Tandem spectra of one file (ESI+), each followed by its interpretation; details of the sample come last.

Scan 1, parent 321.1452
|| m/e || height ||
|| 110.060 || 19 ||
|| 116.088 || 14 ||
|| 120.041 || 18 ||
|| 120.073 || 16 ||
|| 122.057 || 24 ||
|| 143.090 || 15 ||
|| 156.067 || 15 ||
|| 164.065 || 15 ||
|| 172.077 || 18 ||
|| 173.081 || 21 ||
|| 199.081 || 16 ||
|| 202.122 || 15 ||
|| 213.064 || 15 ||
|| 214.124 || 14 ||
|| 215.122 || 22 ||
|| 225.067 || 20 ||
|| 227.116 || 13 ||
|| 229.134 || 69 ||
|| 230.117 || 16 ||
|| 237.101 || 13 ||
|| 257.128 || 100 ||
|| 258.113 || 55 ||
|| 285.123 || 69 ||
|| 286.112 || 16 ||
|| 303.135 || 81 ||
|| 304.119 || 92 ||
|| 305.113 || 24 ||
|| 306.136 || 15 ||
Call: C16H21N2O5+; most likely C16H20N2O5 as [M+H]+. No structure assigned. Observed at 2.7 min.
Peak formulas, by exact mass: 110.060: C6H8NO+; 156.067: C10H8N2+•; 173.081: C8H13O4+; 202.122: C13H16NO+; 225.067: C13H9N2O2+ (C3H12O3 lost); 227.116: C14H15N2O+ (C2H6O4 lost); 229.134: C14H17N2O+ (C2H4O4 lost); 230.117: C14H16NO2+ (C2H5NO3 lost); 237.101: C15H13N2O+ (CH8O4 lost); 257.128: C15H17N2O2+ (CH2O2 + H2O lost); 258.113: C15H16NO3+ (CH5NO2 lost); 285.123: C16H17N2O3+ (2 H2O lost); 304.119: C16H18NO5+ (NH3 lost); 305.113: C15H17N2O5+ (CH4 lost)

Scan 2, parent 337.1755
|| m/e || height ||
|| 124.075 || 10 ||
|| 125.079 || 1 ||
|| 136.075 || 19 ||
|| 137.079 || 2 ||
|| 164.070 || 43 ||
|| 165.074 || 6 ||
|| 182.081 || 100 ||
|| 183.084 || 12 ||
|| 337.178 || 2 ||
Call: C17H25N2O5+; most likely C17H24N2O5 as [M+H]+. No structure assigned. This scan alone may not settle the call. Observed at 2.7 min.
Peak formulas, by exact mass: 124.075: C7H10NO+; 136.075: C8H10NO+; 164.070: C9H10NO2+; 182.081: C9H12NO3+; 337.178: C17H25N2O5+ precursor

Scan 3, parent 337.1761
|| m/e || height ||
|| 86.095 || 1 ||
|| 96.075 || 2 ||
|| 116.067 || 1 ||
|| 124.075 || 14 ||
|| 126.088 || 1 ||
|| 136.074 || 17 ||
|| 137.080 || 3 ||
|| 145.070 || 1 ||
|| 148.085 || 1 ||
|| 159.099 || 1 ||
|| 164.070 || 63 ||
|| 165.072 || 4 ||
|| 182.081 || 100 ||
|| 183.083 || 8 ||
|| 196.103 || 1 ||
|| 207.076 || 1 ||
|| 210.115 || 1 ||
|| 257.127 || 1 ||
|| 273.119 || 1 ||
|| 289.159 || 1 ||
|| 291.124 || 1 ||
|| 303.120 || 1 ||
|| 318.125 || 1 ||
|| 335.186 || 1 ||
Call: C17H25N2O5+; most likely C17H24N2O5 as [M+H]+. No structure assigned. This scan alone may not settle the call. Observed at 2.7 min.
Peak formulas, by exact mass: 124.075: C7H10NO+; 136.074: C8H10NO+; 164.070: C9H10NO2+; 182.081: C9H12NO3+

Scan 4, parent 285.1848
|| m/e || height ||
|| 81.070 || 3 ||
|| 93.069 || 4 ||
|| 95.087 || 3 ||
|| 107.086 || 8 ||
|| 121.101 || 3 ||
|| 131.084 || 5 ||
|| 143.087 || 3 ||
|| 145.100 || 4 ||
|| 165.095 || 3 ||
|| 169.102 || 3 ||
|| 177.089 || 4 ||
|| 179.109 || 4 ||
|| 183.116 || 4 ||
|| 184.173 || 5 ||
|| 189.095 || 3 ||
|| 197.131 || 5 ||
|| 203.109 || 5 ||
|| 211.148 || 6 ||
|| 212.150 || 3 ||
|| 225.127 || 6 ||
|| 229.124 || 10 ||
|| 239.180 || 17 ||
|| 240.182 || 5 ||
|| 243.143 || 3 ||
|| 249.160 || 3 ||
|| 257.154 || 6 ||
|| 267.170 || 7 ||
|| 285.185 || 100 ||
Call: Composition C19H25O2+; not identified further. Observed at 2.7 min.

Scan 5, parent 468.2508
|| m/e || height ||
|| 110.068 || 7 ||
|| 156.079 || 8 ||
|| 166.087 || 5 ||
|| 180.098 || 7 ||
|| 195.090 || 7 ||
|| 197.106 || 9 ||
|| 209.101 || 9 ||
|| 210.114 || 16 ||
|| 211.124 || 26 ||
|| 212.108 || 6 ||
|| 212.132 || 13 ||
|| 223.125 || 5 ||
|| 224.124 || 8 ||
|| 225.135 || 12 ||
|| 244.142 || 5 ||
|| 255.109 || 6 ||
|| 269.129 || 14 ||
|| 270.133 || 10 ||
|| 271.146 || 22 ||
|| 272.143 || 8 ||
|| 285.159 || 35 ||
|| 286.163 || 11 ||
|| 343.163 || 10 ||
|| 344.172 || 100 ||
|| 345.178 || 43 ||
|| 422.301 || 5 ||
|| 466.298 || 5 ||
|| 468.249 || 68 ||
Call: Tentative composition C26H34N3O5+. The call may need more than this one scan. Observed at 2.8 min.
Peak formulas, by exact mass: 156.079: C11H10N+; 166.087: C9H12NO2+; 180.098: C5H14N3O4+; 195.090: C13H11N2+; 197.106: C13H13N2+; 210.114: C14H14N2+•; 224.124: C7H18N3O5+; 225.135: C12H19NO3+•; 244.142: C14H18N3O+; 269.129: C16H17N2O2+; 270.133: C13H20NO5+; 271.146: C21H19+; 272.143: C20H18N+; 285.159: C17H21N2O2+; 343.163: C19H23N2O4+; 344.172: C19H24N2O4+•; 345.178: C19H25N2O4+; 468.249: C26H34N3O5+ precursor

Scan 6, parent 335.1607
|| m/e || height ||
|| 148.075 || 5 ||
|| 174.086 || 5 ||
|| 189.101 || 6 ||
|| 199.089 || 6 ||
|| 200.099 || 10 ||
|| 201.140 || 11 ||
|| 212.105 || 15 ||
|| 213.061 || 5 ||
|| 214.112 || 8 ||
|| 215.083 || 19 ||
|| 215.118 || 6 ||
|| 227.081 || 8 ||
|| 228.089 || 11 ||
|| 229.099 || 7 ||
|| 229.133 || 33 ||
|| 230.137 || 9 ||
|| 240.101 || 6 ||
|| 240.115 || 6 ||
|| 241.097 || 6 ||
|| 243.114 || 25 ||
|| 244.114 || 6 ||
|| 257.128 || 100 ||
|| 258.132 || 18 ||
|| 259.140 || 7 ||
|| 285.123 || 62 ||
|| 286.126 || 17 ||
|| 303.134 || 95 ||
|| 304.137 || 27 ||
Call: C17H23N2O5+; most likely C17H22N2O5 as [M+H]+. No structure assigned. Observed at 2.8 min.
Peak formulas, by exact mass: 148.075: C9H10NO+; 189.101: C11H13N2O+; 212.105: C14H14NO+; 215.118: C13H15N2O+; 228.089: C13H12N2O2+•; 229.133: C14H17N2O+; 240.101: C15H14NO2+ (C2H9NO3 lost); 241.097: C14H13N2O2+ (C3H10O3 lost); 257.128: C15H17N2O2+ (C2H6O3 lost); 285.123: C16H17N2O3+ (CH6O2 lost); 303.134: C16H19N2O4+ (CH4O lost)

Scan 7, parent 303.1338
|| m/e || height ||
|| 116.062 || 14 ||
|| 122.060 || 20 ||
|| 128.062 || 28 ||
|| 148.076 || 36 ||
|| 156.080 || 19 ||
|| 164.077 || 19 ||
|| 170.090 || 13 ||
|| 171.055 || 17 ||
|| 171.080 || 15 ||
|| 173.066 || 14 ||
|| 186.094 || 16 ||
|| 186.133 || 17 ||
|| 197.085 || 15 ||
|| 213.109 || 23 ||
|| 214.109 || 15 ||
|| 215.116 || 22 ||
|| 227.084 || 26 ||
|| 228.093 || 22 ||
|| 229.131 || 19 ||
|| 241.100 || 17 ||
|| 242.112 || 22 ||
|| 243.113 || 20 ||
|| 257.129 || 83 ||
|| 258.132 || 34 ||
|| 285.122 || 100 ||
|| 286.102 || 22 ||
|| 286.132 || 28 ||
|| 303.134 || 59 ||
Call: C16H19N2O4+; most likely C16H18N2O4 as [M+H]+. No structure assigned. Observed at 2.8 min.
Peak formulas, by exact mass: 116.062: C9H8+•; 122.060: C7H8NO+; 128.062: C10H8+•; 148.076: C9H10NO+; 156.080: C11H10N+; 171.055: C10H7N2O+; 171.080: C12H11O+; 214.109: C13H14N2O+•; 215.116: C13H15N2O+ (C3H4O3 lost); 229.131: C14H17N2O+ (C2H2O3 lost); 243.113: C14H15N2O2+ (C2H4O2 lost); 257.129: C15H17N2O2+ (CH2O2 lost); 285.122: C16H17N2O3+ (H2O lost); 286.132: C16H18N2O3+•; 303.134: C16H19N2O4+ precursor

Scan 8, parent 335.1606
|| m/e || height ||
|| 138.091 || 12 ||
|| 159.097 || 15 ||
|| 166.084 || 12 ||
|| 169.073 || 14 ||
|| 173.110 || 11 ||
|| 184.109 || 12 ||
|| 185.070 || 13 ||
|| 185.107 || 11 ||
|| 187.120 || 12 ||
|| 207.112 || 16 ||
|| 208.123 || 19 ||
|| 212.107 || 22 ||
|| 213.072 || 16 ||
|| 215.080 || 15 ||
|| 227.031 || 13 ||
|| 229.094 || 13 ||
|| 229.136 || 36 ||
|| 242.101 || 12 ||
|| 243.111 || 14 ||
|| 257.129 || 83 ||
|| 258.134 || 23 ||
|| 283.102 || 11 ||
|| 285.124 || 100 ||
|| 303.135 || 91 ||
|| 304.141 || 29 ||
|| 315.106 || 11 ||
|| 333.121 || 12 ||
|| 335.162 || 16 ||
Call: C17H23N2O5+; most likely C17H22N2O5 as [M+H]+. No structure assigned. This scan alone may not settle the call. Observed at 2.8 min.
Peak formulas, by exact mass: 138.091: C8H12NO+; 169.073: C8H11NO3+•; 185.070: C11H9N2O+; 185.107: C12H13N2+; 207.112: C11H15N2O2+; 208.123: C16H16+•; 212.107: C14H14NO+; 215.080: C12H11N2O2+; 229.094: C10H15NO5+•; 242.101: C11H16NO5+ (C6H7N lost); 243.111: C14H15N2O2+ (C3H8O3 lost); 257.129: C15H17N2O2+ (C2H6O3 lost); 285.124: C16H17N2O3+ (CH6O2 lost); 335.162: C17H23N2O5+ precursor

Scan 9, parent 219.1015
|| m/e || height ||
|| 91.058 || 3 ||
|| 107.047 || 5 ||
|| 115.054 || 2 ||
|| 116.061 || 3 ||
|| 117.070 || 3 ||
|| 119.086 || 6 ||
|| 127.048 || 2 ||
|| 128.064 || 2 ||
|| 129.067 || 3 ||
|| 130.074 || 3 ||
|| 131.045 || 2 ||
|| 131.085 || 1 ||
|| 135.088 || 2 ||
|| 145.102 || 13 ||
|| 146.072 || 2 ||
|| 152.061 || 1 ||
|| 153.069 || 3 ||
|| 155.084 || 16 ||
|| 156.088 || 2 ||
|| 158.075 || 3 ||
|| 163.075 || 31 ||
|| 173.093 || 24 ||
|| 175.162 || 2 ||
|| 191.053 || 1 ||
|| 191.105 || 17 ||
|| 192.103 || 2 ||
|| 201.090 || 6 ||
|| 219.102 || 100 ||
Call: Composition C13H15O3+; not identified further. Class: Phenylpropanoic acids. Observed at 2.9 min.
Peak formulas, by exact mass: 115.054: C9H7+; 117.070: C9H9+; 119.086: C9H11+; 131.085: C10H11+ (C3H4O3 lost); 145.102: C11H13+ (C2H2O3 lost); 153.069: C12H9+ (CH6O3 lost); 155.084: C12H11+ (CH2O2 + H2O lost); 163.075: C10H11O2+ (C3H4O lost); 191.105: C12H15O2+ (CO lost); 201.090: C13H13O2+ (H2O lost); 219.102: C13H15O3+ precursor
Chance of each structure for C13H16O4 [M+H-H2O]+: Ibuprofen carboxy acid, CC(Cc1ccc(C(C)C(=O)O)cc1)C(=O)O 0.30; none of these 0.70

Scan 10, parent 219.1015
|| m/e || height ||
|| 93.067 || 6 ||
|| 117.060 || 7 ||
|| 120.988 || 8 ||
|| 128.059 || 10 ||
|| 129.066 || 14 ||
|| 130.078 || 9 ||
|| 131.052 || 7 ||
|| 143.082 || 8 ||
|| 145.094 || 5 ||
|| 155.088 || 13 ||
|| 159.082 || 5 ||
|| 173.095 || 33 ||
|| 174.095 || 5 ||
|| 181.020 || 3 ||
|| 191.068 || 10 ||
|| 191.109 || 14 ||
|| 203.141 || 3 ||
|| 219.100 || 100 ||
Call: Composition C13H15O3+; not identified further. Observed at 2.9 min.

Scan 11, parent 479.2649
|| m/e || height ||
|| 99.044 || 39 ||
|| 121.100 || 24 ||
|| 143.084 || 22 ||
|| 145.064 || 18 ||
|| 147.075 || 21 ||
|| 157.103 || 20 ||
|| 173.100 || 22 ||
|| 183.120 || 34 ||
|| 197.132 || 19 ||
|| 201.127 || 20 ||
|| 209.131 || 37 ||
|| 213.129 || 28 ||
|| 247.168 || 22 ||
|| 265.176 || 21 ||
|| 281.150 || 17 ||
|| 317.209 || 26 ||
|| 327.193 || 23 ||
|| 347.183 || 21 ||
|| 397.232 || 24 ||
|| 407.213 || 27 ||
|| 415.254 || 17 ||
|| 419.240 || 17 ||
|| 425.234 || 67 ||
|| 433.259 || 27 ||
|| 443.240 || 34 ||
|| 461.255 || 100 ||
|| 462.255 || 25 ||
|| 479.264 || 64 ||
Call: Tentative composition C26H39O8+. Observed at 2.9 min.
Peak formulas, by exact mass: 99.044: C5H7O2+; 121.100: C9H13+; 145.064: C10H9O+; 197.132: C15H17+; 201.127: C14H17O+; 209.131: C16H17+; 247.168: C16H23O2+; 317.209: C20H29O3+; 327.193: C21H27O3+; 347.183: C20H27O5+; 419.240: C24H35O6+ (C2H4O2 lost); 425.234: C26H33O5+ (3 H2O lost); 433.259: C25H37O6+ (CH2O2 lost); 443.240: C26H35O6+ (2 H2O lost); 461.255: C26H37O7+ (H2O lost); 479.264: C26H39O8+ precursor

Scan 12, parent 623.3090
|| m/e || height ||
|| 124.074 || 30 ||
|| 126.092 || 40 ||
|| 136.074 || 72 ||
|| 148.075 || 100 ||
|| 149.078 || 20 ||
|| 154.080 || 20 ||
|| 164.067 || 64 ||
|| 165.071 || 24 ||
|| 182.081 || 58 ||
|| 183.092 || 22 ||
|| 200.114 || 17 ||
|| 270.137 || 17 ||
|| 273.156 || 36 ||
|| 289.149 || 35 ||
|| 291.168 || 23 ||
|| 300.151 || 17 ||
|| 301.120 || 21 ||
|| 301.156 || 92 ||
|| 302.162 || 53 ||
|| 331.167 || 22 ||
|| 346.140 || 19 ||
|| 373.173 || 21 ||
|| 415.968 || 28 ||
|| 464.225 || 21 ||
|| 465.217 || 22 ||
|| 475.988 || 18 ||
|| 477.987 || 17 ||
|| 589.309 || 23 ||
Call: Low-mass fragments fit 126.092 C7H12NO+. No confident formula. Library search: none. Observed at 2.9 min.

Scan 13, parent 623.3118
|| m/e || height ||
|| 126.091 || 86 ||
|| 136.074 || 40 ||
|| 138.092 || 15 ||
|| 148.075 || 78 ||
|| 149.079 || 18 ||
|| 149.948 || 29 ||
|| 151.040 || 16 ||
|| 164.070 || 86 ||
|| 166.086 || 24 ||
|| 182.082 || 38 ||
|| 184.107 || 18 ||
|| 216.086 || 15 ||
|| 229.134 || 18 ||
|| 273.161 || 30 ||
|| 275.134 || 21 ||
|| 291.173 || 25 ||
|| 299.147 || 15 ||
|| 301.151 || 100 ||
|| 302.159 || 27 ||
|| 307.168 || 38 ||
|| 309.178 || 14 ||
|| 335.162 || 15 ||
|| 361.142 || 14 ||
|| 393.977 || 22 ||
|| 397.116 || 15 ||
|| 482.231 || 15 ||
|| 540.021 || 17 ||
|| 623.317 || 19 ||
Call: Tentative formulas, best first: C30H47N4O8S+ (score 0.10, explains 89%). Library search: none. Observed at 3.0 min.

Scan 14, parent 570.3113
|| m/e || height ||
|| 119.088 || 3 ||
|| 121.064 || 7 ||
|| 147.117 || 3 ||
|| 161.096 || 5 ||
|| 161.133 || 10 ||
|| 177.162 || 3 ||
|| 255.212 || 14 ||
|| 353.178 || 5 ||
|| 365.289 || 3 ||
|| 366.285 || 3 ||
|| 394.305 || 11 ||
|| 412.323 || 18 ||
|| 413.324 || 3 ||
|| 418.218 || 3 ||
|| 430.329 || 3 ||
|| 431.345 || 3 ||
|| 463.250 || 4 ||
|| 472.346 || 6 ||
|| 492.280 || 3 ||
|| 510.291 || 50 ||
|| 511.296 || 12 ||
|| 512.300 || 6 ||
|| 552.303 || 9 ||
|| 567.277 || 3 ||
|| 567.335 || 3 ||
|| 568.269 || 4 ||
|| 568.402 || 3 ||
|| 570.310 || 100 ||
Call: C29H48NO8S+; most likely C29H47NO8S as [M+H]+. No structure assigned. Observed at 3.0 min.

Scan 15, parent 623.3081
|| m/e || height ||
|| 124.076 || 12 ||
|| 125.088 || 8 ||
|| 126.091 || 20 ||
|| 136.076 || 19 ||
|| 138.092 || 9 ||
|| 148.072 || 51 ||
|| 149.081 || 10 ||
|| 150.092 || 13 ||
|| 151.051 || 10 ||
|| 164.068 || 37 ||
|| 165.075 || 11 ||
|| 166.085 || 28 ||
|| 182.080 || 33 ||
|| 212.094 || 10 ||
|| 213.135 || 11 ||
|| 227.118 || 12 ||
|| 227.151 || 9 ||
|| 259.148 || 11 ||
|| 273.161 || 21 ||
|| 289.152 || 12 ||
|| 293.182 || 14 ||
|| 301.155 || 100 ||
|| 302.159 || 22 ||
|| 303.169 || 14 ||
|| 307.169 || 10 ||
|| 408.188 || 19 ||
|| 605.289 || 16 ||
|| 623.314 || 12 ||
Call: Tentative composition C33H43N4O8+. The call may need more than this one scan. Observed at 3.0 min.
Peak formulas, by exact mass: 124.076: C7H10NO+; 126.091: C7H12NO+; 136.076: C8H10NO+; 150.092: C9H12NO+; 165.075: C6H13O5+; 182.080: C9H12NO3+; 212.094: C13H12N2O+•; 227.118: C14H15N2O+; 259.148: C20H19+; 273.161: C21H21+; 293.182: C11H25N4O5+; 301.155: C17H21N2O3+; 303.169: C17H23N2O3+; 307.169: C21H23O2+
